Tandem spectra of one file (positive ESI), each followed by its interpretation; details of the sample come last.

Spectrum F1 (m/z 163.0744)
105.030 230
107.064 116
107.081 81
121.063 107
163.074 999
Best ion formula, uncertain: C10H11O2+. A better scan would help confirm this. RT = 191 s

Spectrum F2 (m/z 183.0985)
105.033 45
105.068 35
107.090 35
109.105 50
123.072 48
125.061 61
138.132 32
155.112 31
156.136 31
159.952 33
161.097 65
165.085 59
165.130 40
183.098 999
Composition C6H11N6O+; not identified further. A better scan would help confirm this. RT = 200 s

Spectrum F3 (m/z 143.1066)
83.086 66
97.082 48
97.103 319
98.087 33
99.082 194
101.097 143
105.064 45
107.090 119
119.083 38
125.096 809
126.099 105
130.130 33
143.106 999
Ion C8H15O2+, likely [M+H]+ of C8H14O2; structure open. Likely class: Lactones. A better scan would help confirm this. Estimated probability 0.92. RT = 203 s.
Possible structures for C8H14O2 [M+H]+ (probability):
- CCCC1CCCC(=O)O1: 34%
- gamma-Octanolactone, CCCCC1CCC(=O)O1: 11%
- none of these: 55%
Assigned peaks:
- 143.106 C8H15O2+ precursor
- 125.096 C8H13O+ (loss of H2O)
- 101.097 C6H13O+ (loss of C2H2O)
- 99.082 C6H11O+ (loss of C2H4O)
- 83.086 C6H11+ (loss of C2H4O2)

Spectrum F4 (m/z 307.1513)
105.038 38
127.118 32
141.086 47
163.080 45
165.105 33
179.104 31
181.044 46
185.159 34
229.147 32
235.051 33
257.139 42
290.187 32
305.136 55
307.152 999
Best ion formula, uncertain: C15H24NaO5+. Another ion of the same compound would help confirm this. RT = 189 s

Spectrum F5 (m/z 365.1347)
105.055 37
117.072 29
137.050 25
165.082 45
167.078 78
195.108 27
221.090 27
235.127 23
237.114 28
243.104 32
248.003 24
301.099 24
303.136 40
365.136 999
Best ion formula, uncertain: C20H22NaO5+. Another ion of the same compound would help confirm this. RT = 184 s

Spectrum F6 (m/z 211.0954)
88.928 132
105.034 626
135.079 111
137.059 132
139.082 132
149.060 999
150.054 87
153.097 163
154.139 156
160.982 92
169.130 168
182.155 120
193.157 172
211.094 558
Composition C9H16NaO4+; not identified further. Another ion of the same compound would help confirm this. RT = 182 s

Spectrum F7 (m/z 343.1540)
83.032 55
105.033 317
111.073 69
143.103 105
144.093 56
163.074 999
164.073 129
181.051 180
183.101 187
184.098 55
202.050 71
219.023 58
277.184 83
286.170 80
Tentatively Di(propylene glycol) dibenzoate, CC(COCC(C)OC(=O)c1ccccc1)OC(=O)c1ccccc1 (C20H22O5, [M+H]+). Likely class: Benzene and substituted derivatives. Estimated probability 0.54. RT = 200 s.
Possible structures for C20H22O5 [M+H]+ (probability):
- Di(propylene glycol) dibenzoate, CC(COCC(C)OC(=O)c1ccccc1)OC(=O)c1ccccc1: 54%
- 2-(2-benzoyloxypropoxy)propyl benzoate, CC(COC(=O)c1ccccc1)OCC(C)OC(=O)c1ccccc1: 8%
- 3-(3-benzoyloxypropoxy)propyl benzoate, O=C(OCCCOCCCOC(=O)c1ccccc1)c1ccccc1: 8%
- none of these: 30%
Assigned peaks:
- 183.101 C10H15O3+ (loss of C10H8O2)
- 181.051 C9H9O4+ (loss of C11H14O)
- 163.074 C10H11O2+ (loss of C10H12O3)
- 105.033 C7H5O+

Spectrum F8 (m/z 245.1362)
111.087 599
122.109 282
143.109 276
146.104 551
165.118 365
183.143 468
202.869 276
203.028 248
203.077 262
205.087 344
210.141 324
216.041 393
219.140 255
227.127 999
Best ion formula, uncertain: C12H21O5+. A better scan would help confirm this. RT = 193 s

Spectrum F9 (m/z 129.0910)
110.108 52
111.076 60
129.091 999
Composition C7H13O2+; not identified further. A better scan would help confirm this. RT = 182 s

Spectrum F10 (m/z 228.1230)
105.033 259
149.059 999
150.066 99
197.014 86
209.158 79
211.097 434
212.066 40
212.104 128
[M+NH4]+ of C11H14O4, probably 2-(2-Hydroxyethoxy)ethyl benzoate, O=C(OCCOCCO)c1ccccc1. Likely class: Benzene and substituted derivatives. Estimated probability 0.73. RT = 198 s.
Possible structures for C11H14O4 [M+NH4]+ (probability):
- 2-(2-Hydroxyethoxy)ethyl benzoate, O=C(OCCOCCO)c1ccccc1: 73%
- none of these: 27%
Assigned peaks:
- 211.097 C11H15O4+ (loss of NH3)
- 149.059 C9H9O2+ (loss of C2H9NO2)
- 105.033 C7H5O+ benzoyl

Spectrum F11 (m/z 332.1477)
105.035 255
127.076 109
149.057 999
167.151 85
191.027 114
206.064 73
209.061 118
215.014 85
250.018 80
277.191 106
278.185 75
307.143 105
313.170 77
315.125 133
Best ion formula, uncertain: C18H22NO5+. Much of the strong signal is not assigned to this ion. RT = 206 s

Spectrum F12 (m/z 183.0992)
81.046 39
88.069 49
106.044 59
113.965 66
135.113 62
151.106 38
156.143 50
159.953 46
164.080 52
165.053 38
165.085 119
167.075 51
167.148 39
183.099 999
Best ion formula, uncertain: C10H15O3+. A better scan would help confirm this. RT = 207 s

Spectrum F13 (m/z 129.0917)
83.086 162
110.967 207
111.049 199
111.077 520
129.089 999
Best ion formula, uncertain: C7H13O2+. RT = 184 s

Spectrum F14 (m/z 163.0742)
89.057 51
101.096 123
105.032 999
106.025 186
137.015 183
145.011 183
Tentative formulas, best first: C10H11O2+, score 0.41. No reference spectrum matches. RT = 195 s

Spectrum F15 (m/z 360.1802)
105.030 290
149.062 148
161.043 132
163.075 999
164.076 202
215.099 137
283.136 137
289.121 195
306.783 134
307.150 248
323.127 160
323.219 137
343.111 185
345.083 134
Best ion formula, uncertain: C20H26NO5+. Much of the strong signal is not assigned to this ion. RT = 206 s

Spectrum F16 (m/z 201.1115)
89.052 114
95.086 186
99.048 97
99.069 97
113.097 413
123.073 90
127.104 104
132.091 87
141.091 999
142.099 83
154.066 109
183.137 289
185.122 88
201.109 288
Best ion formula, uncertain: C10H17O4+. Estimated probability 0.81. RT = 200 s.
Assigned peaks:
- 141.091 C8H13O2+ (loss of C2H4O2)
- 113.097 C7H13O+ (loss of C3H4O3)
- 95.086 C7H11+ (loss of C3H6O4)

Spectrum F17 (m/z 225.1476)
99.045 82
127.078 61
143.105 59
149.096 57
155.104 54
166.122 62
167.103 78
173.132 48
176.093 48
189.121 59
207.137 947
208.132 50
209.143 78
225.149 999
Best ion formula, uncertain: C13H21O3+. Estimated probability 0.57. RT = 188 s.
Assigned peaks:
- 225.149 C13H21O3+ precursor
- 207.137 C13H19O2+ (loss of H2O)
- 149.096 C10H13O+ (loss of C3H8O2)
- 143.105 C8H15O2+ (loss of C5H6O)
- 99.045 C5H7O2+ (loss of C8H14O)

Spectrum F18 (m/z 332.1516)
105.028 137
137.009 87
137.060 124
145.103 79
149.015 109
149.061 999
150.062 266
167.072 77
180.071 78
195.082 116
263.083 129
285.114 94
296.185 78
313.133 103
Best ion formula, uncertain: C18H22NO5+. A better scan would help confirm this. Estimated probability 0.77. RT = 203 s.
Assigned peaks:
- 285.114 C17H17O4+ (loss of CH5NO)
- 195.082 C14H11O+ (loss of C4H11NO4)
- 167.072 C9H11O3+ (loss of C9H11NO2)
- 149.061 C9H9O2+ (loss of C9H13NO3)
- 137.060 C8H9O2+ (loss of C10H13NO3)

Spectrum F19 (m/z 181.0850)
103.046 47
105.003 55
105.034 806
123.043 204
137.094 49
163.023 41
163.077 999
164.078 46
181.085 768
Ion C10H13O3+, likely [M+H]+ of C10H12O3; structure open. A better scan would help confirm this. Estimated probability 0.90. RT = 204 s.
Possible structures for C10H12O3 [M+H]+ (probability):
- 3-hydroxypropyl benzoate, O=C(OCCCO)c1ccccc1: 24%
- 2-hydroxypropyl benzoate, CC(O)COC(=O)c1ccccc1: 8%
- none of these: 68%
Assigned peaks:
- 181.085 C10H13O3+ precursor
- 163.077 C10H11O2+ (loss of H2O)
- 123.043 C7H7O2+ (loss of C3H6O)
- 105.034 C7H5O+ (loss of C3H8O2)

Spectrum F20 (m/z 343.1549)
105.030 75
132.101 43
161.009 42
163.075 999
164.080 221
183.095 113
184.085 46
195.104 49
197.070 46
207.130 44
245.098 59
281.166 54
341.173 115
[M+H]+ of C20H22O5, probably Di(propylene glycol) dibenzoate, CC(COCC(C)OC(=O)c1ccccc1)OC(=O)c1ccccc1. Estimated probability 0.83. RT = 202 s.
Possible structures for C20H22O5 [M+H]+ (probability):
- Di(propylene glycol) dibenzoate, CC(COCC(C)OC(=O)c1ccccc1)OC(=O)c1ccccc1: 83%
- none of these: 17%
Assigned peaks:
- 245.098 C18H13O+ (loss of C2H10O4)
- 163.075 C10H11O2+ (loss of C10H12O3)

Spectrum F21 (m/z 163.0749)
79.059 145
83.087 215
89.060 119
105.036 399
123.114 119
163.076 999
Composition C10H11O2+; not identified further. A better scan would help confirm this. RT = 183 s

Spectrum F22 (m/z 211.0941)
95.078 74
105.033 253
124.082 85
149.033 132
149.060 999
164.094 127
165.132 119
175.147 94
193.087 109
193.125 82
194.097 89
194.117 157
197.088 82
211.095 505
[M+H]+ of C11H14O4, probably 2-(2-Hydroxyethoxy)ethyl benzoate, O=C(OCCOCCO)c1ccccc1. A better scan would help confirm this. Estimated probability 0.76. RT = 190 s.
Possible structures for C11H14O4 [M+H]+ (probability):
- 2-(2-Hydroxyethoxy)ethyl benzoate, O=C(OCCOCCO)c1ccccc1: 76%
- none of these: 24%
Assigned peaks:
- 211.095 C11H15O4+ precursor
- 193.087 C11H13O3+ (loss of H2O)
- 149.060 C9H9O2+ (loss of C2H6O2)
- 105.033 C7H5O+ benzoyl

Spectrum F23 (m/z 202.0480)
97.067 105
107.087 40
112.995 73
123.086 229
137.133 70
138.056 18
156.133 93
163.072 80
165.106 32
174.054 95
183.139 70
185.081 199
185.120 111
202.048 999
Precursor loses CO to 174.054. No confident formula. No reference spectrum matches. RT = 191 s

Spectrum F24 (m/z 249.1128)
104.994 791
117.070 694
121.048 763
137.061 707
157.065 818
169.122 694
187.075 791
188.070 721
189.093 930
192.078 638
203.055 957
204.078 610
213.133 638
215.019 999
Precursor loses C2H4O2 to 189.093, C5H8O4 to 117.070. No confident formula. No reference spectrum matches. RT = 189 s

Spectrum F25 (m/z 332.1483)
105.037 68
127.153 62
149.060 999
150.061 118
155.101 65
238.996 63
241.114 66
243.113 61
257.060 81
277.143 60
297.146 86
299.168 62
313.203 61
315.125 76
Best ion formula, uncertain: C18H22NO5+. Estimated probability 0.59. RT = 188 s.
Assigned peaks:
- 315.125 C18H19O5+ (loss of NH3)
- 277.143 C16H21O4+ (loss of C2HNO)
- 149.060 C9H9O2+ (loss of C9H13NO3)

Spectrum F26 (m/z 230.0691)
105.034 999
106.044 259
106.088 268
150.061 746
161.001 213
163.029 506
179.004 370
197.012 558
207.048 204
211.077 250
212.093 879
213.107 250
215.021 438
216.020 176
Fragments with one fitting formula: 106.088 C4H12NO2+. No confident formula. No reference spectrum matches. RT = 198 s

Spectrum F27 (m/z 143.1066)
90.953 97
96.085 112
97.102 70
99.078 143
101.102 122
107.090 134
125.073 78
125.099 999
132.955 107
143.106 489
Composition C8H15O2+; not identified further. A better scan would help confirm this. RT = 195 s

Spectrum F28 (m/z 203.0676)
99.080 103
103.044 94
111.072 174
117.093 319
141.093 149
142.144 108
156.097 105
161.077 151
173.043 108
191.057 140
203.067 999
Composition C10H12NaO3+; not identified further. Another ion of the same compound would help confirm this. RT = 204 s

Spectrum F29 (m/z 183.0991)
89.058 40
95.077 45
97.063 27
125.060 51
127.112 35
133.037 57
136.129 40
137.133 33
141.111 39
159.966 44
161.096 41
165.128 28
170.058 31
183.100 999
Composition C6H11N6O+; not identified further. A better scan would help confirm this. RT = 199 s

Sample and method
Source given for the study: environmental samples
Acquired on: maXis
Treatment: cadaver decomposition
Setting: temperate forest facility
Material: soil swab near human cadaver
Method: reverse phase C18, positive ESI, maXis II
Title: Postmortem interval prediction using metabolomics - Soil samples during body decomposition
